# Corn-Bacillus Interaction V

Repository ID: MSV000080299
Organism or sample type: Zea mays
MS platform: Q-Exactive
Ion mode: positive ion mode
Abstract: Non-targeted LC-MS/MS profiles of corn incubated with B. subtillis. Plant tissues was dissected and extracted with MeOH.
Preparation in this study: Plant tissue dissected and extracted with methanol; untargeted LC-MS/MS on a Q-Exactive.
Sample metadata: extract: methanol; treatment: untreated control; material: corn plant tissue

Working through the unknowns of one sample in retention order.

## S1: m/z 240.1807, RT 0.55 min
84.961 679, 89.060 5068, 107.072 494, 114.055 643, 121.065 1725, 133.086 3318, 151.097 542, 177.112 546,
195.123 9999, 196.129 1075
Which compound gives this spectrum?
Losses from the precursor: C2H7N to 195.123. [M+NH4]+ of C10H22O5, probably 3,6,9,12-Tetraoxatetradecan-1-ol, CCOCCOCCOCCOCCO. Likely class: Organooxygen compounds.
Ranked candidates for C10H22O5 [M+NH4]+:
  3,6,9,12-Tetraoxatetradecan-1-ol, CCOCCOCCOCCOCCO 0.71
  none of these 0.29

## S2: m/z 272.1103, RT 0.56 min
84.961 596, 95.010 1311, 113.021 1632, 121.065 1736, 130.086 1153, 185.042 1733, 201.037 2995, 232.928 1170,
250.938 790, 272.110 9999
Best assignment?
Ion formula probably C10H19NNaO6+. Another ion of the same compound would help confirm this.

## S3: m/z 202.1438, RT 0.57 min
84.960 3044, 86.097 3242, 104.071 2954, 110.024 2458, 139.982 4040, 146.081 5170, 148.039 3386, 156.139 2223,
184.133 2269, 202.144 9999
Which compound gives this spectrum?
Losses from the precursor: H2O to 184.133, CH2O2 to 156.139, C4H8 to 146.081. Composition C10H20NO3+; not identified further.
